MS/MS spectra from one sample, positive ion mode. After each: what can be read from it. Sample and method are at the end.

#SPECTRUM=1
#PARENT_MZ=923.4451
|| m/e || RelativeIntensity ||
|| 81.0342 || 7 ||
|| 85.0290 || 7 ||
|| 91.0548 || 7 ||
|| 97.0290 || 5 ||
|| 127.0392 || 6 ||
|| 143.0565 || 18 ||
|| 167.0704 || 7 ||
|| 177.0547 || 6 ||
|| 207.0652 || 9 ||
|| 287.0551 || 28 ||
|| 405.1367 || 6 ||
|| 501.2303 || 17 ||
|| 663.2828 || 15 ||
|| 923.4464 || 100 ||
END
Small ions: 127.0392 C6H7O3+, 85.0290 C4H5O2+. Energy setting: 27.5.

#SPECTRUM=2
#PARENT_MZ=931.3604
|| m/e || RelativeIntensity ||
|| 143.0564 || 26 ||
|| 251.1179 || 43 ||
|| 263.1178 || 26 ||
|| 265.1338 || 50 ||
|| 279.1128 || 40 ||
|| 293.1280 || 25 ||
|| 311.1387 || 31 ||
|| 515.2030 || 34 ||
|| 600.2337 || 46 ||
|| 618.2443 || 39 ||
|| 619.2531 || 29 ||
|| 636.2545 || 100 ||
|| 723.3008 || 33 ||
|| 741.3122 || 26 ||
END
Unknown. Energy setting: 27.5.

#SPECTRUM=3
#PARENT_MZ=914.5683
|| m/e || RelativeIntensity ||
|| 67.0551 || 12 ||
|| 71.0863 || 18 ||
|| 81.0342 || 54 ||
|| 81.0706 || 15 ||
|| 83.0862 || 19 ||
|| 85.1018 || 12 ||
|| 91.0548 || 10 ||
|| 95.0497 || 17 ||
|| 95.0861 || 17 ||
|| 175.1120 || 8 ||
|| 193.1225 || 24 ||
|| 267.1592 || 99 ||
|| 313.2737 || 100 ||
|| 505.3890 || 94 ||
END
Small ions: 95.0861 C7H11+, 95.0497 C6H7O+, 91.0548 C7H7+. Energy setting: 27.5.

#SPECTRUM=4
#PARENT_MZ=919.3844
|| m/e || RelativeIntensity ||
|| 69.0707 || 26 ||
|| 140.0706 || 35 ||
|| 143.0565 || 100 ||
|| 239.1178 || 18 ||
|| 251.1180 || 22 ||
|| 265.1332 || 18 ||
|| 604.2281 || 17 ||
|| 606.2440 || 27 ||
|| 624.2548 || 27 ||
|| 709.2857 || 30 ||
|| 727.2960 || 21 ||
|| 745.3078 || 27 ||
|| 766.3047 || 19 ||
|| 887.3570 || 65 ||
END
Small ions: 140.0706 C7H10NO2+. Energy setting: 27.5.

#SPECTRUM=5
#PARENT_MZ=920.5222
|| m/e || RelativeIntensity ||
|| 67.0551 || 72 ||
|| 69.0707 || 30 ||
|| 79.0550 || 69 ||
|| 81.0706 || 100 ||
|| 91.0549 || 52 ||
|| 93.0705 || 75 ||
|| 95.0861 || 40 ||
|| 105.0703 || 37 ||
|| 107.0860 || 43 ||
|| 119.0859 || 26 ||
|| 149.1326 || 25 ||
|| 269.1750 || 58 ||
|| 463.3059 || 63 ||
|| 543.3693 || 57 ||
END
Ion C45H78NO18+, likely [M+NH4]+ of C45H74O18; structure open. Energy setting: 27.5.
Peaks: m/z 543.3693 C33H51O6+; m/z 463.3059 C27H43O6+; m/z 269.1750 C15H25O4+; m/z 149.1326 C11H17+; m/z 119.0859 C9H11+; m/z 107.0860 C8H11+; m/z 105.0703 C8H9+; m/z 95.0861 C7H11+; m/z 93.0705 C7H9+; m/z 91.0549 C7H7+; m/z 81.0706 C6H9+; m/z 79.0550 C6H7+; m/z 69.0707 C5H9+; m/z 67.0551 C5H7+

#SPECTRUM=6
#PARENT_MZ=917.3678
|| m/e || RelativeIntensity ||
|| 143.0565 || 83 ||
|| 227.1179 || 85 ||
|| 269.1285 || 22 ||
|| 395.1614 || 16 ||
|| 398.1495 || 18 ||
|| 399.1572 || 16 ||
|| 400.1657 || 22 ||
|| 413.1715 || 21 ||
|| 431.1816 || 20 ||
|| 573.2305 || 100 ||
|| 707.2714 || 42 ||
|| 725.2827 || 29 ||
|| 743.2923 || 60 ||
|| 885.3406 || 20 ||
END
Mass differences fit CH4O to 885.3406. Energy setting: 27.5.

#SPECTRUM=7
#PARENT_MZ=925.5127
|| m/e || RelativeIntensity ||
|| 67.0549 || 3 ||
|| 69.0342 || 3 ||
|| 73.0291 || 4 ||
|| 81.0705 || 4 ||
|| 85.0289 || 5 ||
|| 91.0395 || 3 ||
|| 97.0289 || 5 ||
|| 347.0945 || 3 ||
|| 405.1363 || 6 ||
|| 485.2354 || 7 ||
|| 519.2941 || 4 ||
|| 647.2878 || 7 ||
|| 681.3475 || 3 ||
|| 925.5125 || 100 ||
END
Tentative composition C46H78NaO17+. Energy setting: 27.5.
Peaks: m/z 925.5125 C46H78NaO17+ precursor; m/z 647.2878 C28H48NaO15+; m/z 485.2354 C22H38NaO10+; m/z 405.1363 C15H26NaO11+; m/z 347.0945 C12H20NaO10+; m/z 97.0289 C5H5O2+; m/z 91.0395 C3H7O3+; m/z 85.0289 C4H5O2+; m/z 81.0705 C6H9+; m/z 73.0291 C3H5O2+; m/z 69.0342 C4H5O+; m/z 67.0549 C5H7+

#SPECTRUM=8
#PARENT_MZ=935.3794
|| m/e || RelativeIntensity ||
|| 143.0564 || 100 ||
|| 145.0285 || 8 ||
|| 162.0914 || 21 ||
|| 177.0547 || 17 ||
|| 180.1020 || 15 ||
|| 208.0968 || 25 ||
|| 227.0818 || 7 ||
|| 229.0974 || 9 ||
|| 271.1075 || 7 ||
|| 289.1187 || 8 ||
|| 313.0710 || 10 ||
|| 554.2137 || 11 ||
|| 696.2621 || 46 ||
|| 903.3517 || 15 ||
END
Unassigned. Energy setting: 27.5.

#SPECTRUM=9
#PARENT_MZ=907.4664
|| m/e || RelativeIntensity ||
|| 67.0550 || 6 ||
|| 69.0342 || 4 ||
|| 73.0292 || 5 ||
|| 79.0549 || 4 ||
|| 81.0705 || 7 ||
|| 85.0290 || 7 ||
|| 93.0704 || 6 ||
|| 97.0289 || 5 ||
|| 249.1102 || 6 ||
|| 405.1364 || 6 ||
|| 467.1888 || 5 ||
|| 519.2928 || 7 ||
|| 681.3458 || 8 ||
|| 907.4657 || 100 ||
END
Ion C45H72NaO17+, likely [M+Na]+ of C45H72O17; structure open. Energy setting: 27.5.
Peaks: m/z 907.4657 C45H72NaO17+ precursor; m/z 681.3458 C33H54NaO13+; m/z 519.2928 C27H44NaO8+; m/z 467.1888 C21H32NaO10+; m/z 405.1364 C15H26NaO11+; m/z 249.1102 C12H18NaO4+; m/z 97.0289 C5H5O2+; m/z 93.0704 C7H9+; m/z 85.0290 C4H5O2+; m/z 81.0705 C6H9+; m/z 79.0549 C6H7+; m/z 73.0292 C3H5O2+; m/z 69.0342 C4H5O+; m/z 67.0550 C5H7+

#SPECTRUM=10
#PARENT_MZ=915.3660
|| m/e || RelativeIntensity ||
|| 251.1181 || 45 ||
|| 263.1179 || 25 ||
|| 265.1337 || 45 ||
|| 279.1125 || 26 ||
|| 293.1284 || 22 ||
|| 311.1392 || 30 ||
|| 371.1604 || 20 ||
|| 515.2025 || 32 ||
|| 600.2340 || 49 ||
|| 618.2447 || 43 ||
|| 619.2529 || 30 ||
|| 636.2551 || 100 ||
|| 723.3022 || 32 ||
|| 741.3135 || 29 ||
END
Tentative composition C47H55N4O15+. Energy setting: 27.5.
Peaks: m/z 636.2551 C33H38N3O10+; m/z 618.2447 C33H36N3O9+; m/z 600.2340 C33H34N3O8+; m/z 515.2025 C26H31N2O9+; m/z 371.1604 C20H23N2O5+; m/z 311.1392 C18H19N2O3+; m/z 293.1284 C18H17N2O2+; m/z 279.1125 C17H15N2O2+; m/z 265.1337 C17H17N2O+; m/z 263.1179 C17H15N2O+; m/z 251.1181 C16H15N2O+

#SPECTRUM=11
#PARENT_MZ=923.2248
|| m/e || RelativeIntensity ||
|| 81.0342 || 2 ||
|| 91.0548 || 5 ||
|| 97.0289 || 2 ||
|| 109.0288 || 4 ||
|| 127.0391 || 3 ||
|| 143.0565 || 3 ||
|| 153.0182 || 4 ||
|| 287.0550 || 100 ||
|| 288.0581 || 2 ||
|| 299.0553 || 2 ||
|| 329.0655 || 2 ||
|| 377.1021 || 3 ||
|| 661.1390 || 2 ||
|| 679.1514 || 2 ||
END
Tentative composition C44H43O22+. Energy setting: 27.5.
Peaks: m/z 287.0550 C15H11O6+; m/z 109.0288 C6H5O2+; m/z 91.0548 C7H7+

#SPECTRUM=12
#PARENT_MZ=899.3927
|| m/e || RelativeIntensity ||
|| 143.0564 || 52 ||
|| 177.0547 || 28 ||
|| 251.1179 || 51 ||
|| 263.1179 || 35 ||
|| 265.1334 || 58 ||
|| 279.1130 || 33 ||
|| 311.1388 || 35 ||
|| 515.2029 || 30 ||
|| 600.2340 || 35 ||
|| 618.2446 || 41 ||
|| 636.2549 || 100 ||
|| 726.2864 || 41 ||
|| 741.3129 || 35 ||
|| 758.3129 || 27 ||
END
No confident match or formula. Energy setting: 27.5.

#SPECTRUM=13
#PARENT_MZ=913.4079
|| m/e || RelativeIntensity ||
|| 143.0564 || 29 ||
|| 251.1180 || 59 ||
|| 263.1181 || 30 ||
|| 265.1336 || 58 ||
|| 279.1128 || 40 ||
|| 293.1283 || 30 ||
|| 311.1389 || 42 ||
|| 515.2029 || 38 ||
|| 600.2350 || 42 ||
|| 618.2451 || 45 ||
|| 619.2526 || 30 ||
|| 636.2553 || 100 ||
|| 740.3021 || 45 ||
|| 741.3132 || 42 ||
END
No confident match or formula. Energy setting: 27.5.

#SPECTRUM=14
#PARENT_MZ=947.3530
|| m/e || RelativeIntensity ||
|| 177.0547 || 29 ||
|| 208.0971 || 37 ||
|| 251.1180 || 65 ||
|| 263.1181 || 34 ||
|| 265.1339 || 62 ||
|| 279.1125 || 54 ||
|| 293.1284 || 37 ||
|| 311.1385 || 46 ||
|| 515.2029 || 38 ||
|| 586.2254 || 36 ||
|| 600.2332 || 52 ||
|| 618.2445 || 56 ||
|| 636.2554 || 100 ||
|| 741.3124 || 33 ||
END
No confident match or formula. Energy setting: 27.5.

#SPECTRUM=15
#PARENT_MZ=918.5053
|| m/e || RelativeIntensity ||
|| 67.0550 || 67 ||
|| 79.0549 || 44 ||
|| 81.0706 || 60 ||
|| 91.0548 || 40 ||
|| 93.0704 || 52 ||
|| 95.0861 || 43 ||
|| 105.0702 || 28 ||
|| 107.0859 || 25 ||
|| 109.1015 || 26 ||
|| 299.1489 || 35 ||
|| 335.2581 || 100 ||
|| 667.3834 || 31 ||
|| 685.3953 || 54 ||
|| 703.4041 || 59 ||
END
Ion C45H76NO18+, likely [M+NH4]+ of C45H72O18; structure open. Energy setting: 27.5.
Peaks: m/z 335.2581 C21H35O3+; m/z 299.1489 C15H23O6+; m/z 109.1015 C8H13+; m/z 107.0859 C8H11+; m/z 105.0702 C8H9+; m/z 95.0861 C7H11+; m/z 93.0704 C7H9+; m/z 91.0548 C7H7+; m/z 81.0706 C6H9+; m/z 79.0549 C6H7+; m/z 67.0550 C5H7+

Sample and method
Species named by the depositors: Wisteria sinensis
Mass spectrometer: Q Exactive
Title: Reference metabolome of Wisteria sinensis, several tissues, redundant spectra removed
